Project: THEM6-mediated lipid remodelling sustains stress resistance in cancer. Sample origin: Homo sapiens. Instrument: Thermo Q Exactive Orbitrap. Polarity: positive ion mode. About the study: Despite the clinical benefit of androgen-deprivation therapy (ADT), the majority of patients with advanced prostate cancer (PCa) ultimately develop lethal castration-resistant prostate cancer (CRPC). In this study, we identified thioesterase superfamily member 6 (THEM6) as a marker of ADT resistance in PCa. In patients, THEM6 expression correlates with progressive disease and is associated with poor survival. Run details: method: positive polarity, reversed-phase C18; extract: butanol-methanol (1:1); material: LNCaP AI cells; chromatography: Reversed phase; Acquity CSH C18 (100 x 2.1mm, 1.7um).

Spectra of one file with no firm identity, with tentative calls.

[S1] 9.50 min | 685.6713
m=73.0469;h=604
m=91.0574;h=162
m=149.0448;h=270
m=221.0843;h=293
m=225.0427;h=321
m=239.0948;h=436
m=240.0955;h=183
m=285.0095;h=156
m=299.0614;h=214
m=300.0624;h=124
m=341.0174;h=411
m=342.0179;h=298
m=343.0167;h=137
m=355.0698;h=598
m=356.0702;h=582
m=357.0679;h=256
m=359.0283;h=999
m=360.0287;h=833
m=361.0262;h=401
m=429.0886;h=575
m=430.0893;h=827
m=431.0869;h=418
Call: Likely siloxane background ion.

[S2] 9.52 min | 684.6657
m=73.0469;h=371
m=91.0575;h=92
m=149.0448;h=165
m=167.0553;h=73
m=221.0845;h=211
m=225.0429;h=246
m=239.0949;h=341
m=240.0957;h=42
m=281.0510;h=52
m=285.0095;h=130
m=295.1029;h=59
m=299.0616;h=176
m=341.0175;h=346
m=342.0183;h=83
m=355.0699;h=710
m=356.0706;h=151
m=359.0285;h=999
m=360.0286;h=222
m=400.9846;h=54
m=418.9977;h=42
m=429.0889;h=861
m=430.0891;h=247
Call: Likely siloxane background ion.

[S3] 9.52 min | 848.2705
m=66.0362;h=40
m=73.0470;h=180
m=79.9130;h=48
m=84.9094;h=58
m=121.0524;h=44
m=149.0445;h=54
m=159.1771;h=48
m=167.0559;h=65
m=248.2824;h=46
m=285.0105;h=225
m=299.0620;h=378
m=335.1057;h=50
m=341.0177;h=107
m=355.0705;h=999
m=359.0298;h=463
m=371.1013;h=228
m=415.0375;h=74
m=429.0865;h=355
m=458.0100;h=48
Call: Likely siloxane background ion.

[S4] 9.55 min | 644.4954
m=52.0117;h=76
m=53.9450;h=86
m=60.0046;h=74
m=69.0768;h=71
m=89.0597;h=859 [C4H9O2+]
m=133.0859;h=999 [C6H13O3+]
m=177.1126;h=201 [C8H17O4+]
m=459.2794;h=166 [C20H43O11+]
Call: C32H70NO11+; most likely C32H66O11 as [M+NH4]+. No structure assigned.
Candidates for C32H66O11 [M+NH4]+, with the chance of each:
  CCCCCCCCCCCCOCCOCCOCCOCCOCCOCCOCCOCCOCCOCCO 0.37
  CC(C)CC(C)CC(CC(C)C)OCCOCCOCCOCCOCCOCCOCCOCCOCCOCCO 0.06
  CCCCCCCCCCC(C)OCCOCCOCCOCCOCCOCCOCCOCCOCCOCCO (in silico) 0.04
  none of these 0.53

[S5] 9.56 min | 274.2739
m=87.8749;h=8
m=88.0752;h=11 [C4H10NO+]
m=274.2740;h=999 [C16H36NO2+ precursor]
Call: Best ion formula, uncertain: C16H36NO2+. This scan alone may not settle the call.

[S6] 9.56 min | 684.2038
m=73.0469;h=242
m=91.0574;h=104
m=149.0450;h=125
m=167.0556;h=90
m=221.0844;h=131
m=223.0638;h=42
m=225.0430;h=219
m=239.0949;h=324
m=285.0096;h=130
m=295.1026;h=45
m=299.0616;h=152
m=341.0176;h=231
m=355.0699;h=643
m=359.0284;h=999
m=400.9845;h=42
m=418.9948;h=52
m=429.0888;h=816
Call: Likely siloxane background ion.

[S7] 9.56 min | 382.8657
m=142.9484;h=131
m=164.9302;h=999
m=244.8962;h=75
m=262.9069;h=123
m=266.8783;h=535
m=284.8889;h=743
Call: Likely inorganic or metal-containing ion.

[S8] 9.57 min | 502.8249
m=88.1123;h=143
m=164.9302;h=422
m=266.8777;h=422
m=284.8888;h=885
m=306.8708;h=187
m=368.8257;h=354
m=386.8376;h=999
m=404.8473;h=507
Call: Likely inorganic or metal-containing ion.

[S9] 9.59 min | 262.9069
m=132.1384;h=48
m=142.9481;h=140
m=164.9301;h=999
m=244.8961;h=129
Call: Likely inorganic or metal-containing ion.

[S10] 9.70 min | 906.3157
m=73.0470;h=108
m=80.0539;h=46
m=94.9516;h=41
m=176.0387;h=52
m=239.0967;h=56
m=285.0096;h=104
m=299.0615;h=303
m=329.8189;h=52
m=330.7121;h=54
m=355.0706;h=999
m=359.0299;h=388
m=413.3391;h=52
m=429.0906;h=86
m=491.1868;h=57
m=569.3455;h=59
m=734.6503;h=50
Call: Likely siloxane background ion.

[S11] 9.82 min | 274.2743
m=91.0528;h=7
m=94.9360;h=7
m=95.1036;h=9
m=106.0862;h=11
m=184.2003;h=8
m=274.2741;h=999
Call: Ion formula C16H36NO2+; adduct and structure open.

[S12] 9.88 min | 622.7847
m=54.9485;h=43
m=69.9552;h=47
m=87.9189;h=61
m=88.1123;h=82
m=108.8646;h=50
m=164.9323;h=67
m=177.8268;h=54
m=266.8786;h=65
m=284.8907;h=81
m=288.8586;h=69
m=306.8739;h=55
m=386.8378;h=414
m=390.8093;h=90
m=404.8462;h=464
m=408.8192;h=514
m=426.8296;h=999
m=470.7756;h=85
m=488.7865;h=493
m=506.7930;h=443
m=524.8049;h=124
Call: Likely inorganic or metal-containing ion.

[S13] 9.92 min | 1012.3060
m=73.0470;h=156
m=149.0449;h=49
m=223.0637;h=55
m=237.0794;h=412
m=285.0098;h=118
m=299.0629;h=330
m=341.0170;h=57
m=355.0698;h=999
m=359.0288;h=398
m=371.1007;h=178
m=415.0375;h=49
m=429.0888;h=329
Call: Likely siloxane background ion.

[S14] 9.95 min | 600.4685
m=78.9295;h=50
m=89.0598;h=632 [C4H9O2+]
m=126.1303;h=83
m=133.0860;h=841 [C6H13O3+]
m=164.9298;h=75
m=177.1124;h=134 [C8H17O4+]
m=284.8892;h=254
m=306.8642;h=80
m=339.3473;h=66
m=383.3149;h=62
m=386.8377;h=471
m=404.8474;h=999
m=415.2542;h=300 [C18H39O10+]
Call: [M+NH4]+ of C30H62O10; probably Polidocanol, CCCCCCCCCCCCOCCOCCOCCOCCOCCOCCOCCOCCOCCO or a near isomer.
Candidates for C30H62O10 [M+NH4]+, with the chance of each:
  Polidocanol, CCCCCCCCCCCCOCCOCCOCCOCCOCCOCCOCCOCCOCCO 0.88
  none of these 0.12

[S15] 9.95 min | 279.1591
m=57.0703;h=45 [C4H9+]
m=149.0235;h=999 [C8H5O3+]
Call: C16H23O4+; most likely C16H22O4 as [M+H]+. No structure assigned.
Candidates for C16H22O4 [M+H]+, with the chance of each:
  Dibutyl phthalate, CCCCOC(=O)c1ccccc1C(=O)OCCCC 0.47
  Octyl hydrogen phthalate, CCCCCCCCOC(=O)c1ccccc1C(=O)O 0.08
  Diisobutyl phthalate, CC(C)COC(=O)c1ccccc1C(=O)OCC(C)C 0.05
  Butyl isobutyl phthalate, CCCCOC(=O)c1ccccc1C(=O)OCC(C)C 0.05
  none of these 0.35

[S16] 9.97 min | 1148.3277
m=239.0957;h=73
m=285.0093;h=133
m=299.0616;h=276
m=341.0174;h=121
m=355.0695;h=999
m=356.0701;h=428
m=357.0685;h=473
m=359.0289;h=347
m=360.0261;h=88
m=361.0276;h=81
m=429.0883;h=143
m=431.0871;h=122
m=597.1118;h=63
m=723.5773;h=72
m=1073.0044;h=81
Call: Likely siloxane background ion.

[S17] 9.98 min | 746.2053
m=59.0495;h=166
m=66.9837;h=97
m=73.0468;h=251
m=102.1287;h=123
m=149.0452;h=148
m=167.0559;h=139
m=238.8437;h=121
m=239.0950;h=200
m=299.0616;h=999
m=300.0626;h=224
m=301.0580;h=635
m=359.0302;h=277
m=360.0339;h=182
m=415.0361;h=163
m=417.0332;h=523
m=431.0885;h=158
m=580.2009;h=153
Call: Likely siloxane background ion.

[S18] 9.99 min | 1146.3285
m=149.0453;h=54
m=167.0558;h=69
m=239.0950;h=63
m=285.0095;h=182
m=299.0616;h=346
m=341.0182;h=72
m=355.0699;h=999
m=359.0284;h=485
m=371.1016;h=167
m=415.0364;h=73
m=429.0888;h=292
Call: Likely siloxane background ion.

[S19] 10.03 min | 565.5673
m=63.9588;h=84
m=259.0829;h=115
m=281.2962;h=336 [C18H37N2+]
m=282.2793;h=999 [C18H36NO+]
m=299.3063;h=620 [C18H39N2O+]
m=309.3268;h=252 [C20H41N2+]
m=310.3111;h=594 [C20H40NO+]
m=327.3372;h=493 [C20H43N2O+]
m=339.4173;h=92
m=381.4594;h=112
m=383.0675;h=98
m=542.4017;h=112
m=565.5629;h=199 [C36H73N2O2+ precursor]
Call: [M+H]+ of C36H72N2O2; probably N-[2-(hexadecanoylamino)ethyl]octadecanamide, CCCCCCCCCCCCCCCCCC(=O)NCCNC(=O)CCCCCCCCCCCCCCC or a near isomer.
Candidates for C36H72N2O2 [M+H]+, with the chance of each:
  N-[2-(hexadecanoylamino)ethyl]octadecanamide, CCCCCCCCCCCCCCCCCC(=O)NCCNC(=O)CCCCCCCCCCCCCCC 0.72
  none of these 0.28

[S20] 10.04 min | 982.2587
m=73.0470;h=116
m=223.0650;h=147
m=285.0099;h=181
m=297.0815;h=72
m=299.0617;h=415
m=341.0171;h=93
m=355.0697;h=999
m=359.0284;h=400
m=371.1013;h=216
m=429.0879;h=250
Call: Likely siloxane background ion.

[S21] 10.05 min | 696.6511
m=311.2941;h=999 [C20H39O2+]
m=647.3972;h=42
m=696.6516;h=404 [C43H86NO5+ precursor]
Call: Best ion formula, uncertain: C43H86NO5+.

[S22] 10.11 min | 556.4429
m=54.9057;h=70
m=87.9191;h=81
m=89.0600;h=935 [C4H9O2+]
m=133.0858;h=999 [C6H13O3+]
m=141.8533;h=79
m=177.1127;h=506 [C8H17O4+]
m=371.2281;h=612 [C16H35O9+]
m=541.6218;h=85
Call: [M+NH4]+ of C28H58O9; probably Octaethylene glycol monododecyl ether, CCCCCCCCCCCCOCCOCCOCCOCCOCCOCCOCCOCCO or a near isomer.
Candidates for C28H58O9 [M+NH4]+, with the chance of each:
  Octaethylene glycol monododecyl ether, CCCCCCCCCCCCOCCOCCOCCOCCOCCOCCOCCOCCO 0.75
  none of these 0.25
